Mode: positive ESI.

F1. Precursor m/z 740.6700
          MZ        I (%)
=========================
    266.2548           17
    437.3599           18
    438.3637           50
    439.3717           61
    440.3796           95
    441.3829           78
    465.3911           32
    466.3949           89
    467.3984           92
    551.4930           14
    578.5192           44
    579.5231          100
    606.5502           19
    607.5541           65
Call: No formula scored well. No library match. RT 3991 s.

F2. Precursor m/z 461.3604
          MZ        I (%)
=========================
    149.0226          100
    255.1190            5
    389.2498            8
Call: C29H49O4+; most likely C29H48O4 as [M+H]+. No structure assigned. Class: Benzene and substituted derivatives. This scan alone may not settle the call. (p = 0.86). RT 3991 s.
Assigned peaks: 149.0226 C8H5O3+
Possible structures for C29H48O4 [M+H]+ (probability): 1-O-decyl 2-O-undecyl benzene-1,2-dicarboxylate, CCCCCCCCCCCOC(=O)c1ccccc1C(=O)OCCCCCCCCCC (0.13); 2-henicosoxycarbonylbenzoic acid, CCCCCCCCCCCCCCCCCCCCCOC(=O)c1ccccc1C(=O)O (0.08); something else (0.79)

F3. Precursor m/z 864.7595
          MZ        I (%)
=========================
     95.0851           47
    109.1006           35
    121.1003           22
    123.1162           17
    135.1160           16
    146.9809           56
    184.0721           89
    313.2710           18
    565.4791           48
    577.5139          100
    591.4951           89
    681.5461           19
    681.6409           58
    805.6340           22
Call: Small ions: 135.1160 C10H15+, 123.1162 C9H15+, 121.1003 C9H13+, 109.1006 C8H13+, 95.0851 C7H11+. No formula scored well. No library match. RT 3992 s.

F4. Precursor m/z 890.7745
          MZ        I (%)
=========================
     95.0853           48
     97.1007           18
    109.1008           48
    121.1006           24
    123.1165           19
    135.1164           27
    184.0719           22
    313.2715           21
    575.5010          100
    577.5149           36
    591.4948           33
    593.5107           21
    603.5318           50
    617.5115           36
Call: Tentative composition C55H104NO7+. RT 4016 s.
Assigned peaks: 617.5115 C39H69O5+; 603.5318 C39H71O4+; 593.5107 C37H69O5+; 591.4948 C37H67O5+; 577.5149 C37H69O4+; 575.5010 C37H67O4+; 313.2715 C19H37O3+; 184.0719 C9H12O4+•; 135.1164 C10H15+; 123.1165 C9H15+; 121.1006 C9H13+; 109.1008 C8H13+; 97.1007 C7H13+; 95.0853 C7H11+

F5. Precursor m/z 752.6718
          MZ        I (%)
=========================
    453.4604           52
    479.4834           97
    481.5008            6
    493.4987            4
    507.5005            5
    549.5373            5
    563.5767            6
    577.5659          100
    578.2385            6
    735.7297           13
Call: Ion formula C46H90NO6+; adduct and structure open. This scan alone may not settle the call. RT 4023 s.

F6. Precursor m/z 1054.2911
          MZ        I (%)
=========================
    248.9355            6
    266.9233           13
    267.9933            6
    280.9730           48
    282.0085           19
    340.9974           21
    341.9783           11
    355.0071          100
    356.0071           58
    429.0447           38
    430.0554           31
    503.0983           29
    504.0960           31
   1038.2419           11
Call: Likely siloxane background ion. This scan alone may not settle the call. (p = 0.93). RT 4038 s.

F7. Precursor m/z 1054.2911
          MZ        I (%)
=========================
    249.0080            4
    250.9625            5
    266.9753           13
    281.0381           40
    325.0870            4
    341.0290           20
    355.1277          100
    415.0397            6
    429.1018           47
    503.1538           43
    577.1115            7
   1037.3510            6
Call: Likely siloxane background ion. This scan alone may not settle the call. (p = 0.93). RT 4038 s.

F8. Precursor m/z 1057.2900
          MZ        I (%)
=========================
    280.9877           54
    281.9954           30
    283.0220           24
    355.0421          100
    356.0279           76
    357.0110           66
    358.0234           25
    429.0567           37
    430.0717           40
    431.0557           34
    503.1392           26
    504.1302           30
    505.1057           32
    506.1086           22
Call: Likely siloxane background ion. This scan alone may not settle the call. (p = 0.93). RT 4039 s.

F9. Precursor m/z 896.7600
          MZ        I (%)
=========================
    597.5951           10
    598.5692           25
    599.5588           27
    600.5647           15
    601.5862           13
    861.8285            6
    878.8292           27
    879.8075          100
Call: Tentative composition C57H102NO6+. This scan alone may not settle the call. Much of the strong signal is not assigned to this ion. RT 4051 s.

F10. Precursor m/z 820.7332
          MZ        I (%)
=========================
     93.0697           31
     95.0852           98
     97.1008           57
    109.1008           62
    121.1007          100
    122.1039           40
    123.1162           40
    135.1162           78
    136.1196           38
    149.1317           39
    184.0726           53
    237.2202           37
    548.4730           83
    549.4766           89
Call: Small ions: 149.1317 C11H17+, 135.1162 C10H15+, 123.1162 C9H15+, 121.1007 C9H13+, 109.1008 C8H13+, 97.1008 C7H13+, 95.0852 C7H11+, 93.0697 C7H9+. No formula scored well. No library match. RT 4061 s.

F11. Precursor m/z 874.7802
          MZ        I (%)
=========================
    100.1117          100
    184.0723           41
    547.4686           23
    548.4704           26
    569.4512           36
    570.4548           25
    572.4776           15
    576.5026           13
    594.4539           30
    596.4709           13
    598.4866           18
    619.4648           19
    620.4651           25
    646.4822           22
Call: Small ions: 100.1117 C6H14N+. No formula scored well. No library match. RT 4066 s.

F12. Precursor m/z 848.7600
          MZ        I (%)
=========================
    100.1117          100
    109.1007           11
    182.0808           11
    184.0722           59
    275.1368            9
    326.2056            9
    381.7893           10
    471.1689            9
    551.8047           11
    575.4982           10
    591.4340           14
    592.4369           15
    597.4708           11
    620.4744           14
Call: Small ions: 109.1007 C8H13+, 100.1117 C6H14N+. No formula scored well. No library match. RT 4067 s.

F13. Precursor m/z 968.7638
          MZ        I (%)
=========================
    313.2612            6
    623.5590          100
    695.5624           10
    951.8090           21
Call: Tentative composition C63H102NO6+. (p = 0.64). RT 4073 s.
Assigned peaks: 695.5624 C48H73NO2+•; 623.5590 C39H75O5+

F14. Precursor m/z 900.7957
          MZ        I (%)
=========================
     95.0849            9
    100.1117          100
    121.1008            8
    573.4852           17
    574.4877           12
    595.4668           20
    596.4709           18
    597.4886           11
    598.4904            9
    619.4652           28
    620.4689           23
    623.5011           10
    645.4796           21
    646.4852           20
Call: Tentative composition C57H106NO6+. RT 4073 s.

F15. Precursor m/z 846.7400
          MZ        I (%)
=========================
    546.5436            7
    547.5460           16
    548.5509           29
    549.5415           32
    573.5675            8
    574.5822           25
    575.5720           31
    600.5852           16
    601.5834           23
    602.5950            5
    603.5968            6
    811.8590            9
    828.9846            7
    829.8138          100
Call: Tentative composition C53H98NO6+. The selected precursor is its M+2 isotope peak. RT 4085 s.

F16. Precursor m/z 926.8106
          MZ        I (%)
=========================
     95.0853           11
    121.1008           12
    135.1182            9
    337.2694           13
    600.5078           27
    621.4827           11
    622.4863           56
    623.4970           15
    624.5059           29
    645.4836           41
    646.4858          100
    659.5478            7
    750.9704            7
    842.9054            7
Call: Ion formula C59H108NO6+; adduct and structure open. RT 4086 s.

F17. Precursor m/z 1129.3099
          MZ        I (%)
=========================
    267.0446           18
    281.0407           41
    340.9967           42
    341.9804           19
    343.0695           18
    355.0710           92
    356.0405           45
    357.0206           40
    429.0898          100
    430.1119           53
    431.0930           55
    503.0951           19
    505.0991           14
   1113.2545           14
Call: Likely siloxane background ion. This scan alone may not settle the call. (p = 0.93). RT 4087 s.

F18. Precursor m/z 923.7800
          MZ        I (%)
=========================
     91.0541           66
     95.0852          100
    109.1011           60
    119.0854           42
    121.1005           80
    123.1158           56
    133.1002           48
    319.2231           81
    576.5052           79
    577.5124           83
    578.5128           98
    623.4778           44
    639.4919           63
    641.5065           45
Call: Tentative composition C63H103O4+. RT 4104 s.

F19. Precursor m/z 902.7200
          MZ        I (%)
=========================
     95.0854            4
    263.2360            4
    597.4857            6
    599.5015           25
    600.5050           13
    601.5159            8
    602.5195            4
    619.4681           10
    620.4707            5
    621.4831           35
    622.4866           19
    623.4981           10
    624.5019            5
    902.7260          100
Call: Small ions: 95.0854 C7H11+. No formula scored well. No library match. RT 4109 s.

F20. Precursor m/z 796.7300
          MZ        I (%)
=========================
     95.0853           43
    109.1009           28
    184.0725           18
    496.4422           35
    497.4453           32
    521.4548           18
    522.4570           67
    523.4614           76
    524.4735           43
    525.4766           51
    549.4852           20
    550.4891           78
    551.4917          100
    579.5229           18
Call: Small ions: 109.1009 C8H13+, 95.0853 C7H11+. No formula scored well. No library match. RT 4117 s.

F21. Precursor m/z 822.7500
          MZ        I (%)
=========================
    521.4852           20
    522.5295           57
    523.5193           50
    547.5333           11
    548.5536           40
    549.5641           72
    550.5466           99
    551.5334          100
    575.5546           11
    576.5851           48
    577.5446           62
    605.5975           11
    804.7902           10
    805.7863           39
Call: Tentative composition C51H100NO6+. RT 4118 s.

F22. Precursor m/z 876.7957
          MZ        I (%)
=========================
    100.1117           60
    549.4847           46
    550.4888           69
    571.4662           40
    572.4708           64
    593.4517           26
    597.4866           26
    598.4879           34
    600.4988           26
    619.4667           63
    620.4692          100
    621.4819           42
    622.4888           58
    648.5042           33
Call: Tentative composition C55H106NO6+. RT 4125 s.

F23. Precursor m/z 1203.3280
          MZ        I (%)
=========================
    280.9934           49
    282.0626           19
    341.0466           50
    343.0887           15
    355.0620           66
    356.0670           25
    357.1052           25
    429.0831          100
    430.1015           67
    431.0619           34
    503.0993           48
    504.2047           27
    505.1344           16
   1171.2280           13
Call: Likely siloxane background ion. This scan alone may not settle the call. (p = 0.93). RT 4127 s.

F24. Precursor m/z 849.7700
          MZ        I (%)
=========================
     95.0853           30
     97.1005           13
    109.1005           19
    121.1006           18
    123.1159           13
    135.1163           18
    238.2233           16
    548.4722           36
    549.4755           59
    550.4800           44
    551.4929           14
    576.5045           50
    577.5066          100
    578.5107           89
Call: Tentative composition C53H102NO6+. The selected precursor is its M+1 isotope peak. (p = 0.56). RT 4128 s.

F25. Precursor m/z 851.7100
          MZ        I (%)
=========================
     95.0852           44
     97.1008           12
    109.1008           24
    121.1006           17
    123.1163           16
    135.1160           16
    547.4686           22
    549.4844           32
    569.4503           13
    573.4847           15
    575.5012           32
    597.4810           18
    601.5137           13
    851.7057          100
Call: C53H96NaO6+; most likely C53H96O6 as [M+Na]+. No structure assigned. (p = 0.86). RT 4136 s.
Assigned peaks: 851.7057 precursor; 597.4810 C37H66NaO4+; 569.4503 C35H62NaO4+; 135.1160 C10H15+; 123.1163 C9H15+; 121.1006 C9H13+; 109.1008 C8H13+; 97.1008 C7H13+; 95.0852 C7H11+

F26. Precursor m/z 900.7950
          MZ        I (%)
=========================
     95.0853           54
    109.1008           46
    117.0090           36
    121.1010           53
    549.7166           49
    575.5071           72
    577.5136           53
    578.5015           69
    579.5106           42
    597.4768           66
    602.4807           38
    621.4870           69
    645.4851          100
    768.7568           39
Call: Ion formula C57H106NO6+; adduct and structure open. Much of the strong signal is not assigned to this ion. RT 4137 s.

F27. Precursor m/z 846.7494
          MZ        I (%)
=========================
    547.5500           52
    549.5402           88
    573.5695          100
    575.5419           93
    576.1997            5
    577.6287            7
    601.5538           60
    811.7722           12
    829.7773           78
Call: Ion formula C53H100NO6+; adduct and structure open. This scan alone may not settle the call. RT 4147 s.

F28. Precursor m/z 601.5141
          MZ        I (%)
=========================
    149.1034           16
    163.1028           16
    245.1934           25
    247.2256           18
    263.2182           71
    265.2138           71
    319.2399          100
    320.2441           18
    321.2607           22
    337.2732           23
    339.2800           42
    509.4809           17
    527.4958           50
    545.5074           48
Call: Tentative composition C39H69O4+. This scan alone may not settle the call. RT 4147 s.

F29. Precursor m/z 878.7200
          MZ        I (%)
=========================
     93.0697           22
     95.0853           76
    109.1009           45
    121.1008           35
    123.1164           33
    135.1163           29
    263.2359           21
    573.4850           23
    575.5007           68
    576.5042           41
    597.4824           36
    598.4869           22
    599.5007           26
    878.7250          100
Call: Small ions: 135.1163 C10H15+, 123.1164 C9H15+, 121.1008 C9H13+, 109.1009 C8H13+, 95.0853 C7H11+, 93.0697 C7H9+. No formula scored well. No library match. RT 4148 s.

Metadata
Source: Mus musculus
Acquired on: LTQ Orbitrap Velos
Study design: Mouse lungs were collected after infection with wild-type H7N9 influenza virus, mutant H7N9 viruses or mock inoculum. Lipidomics was measured at 1, 2, 4 and 7 days post infection to follow the host lipid response over time.
This injection: method: lipidomics LC-MS/MS positive mode, LTQ Orbitrap Velos; material: lung; time: 1 days
Data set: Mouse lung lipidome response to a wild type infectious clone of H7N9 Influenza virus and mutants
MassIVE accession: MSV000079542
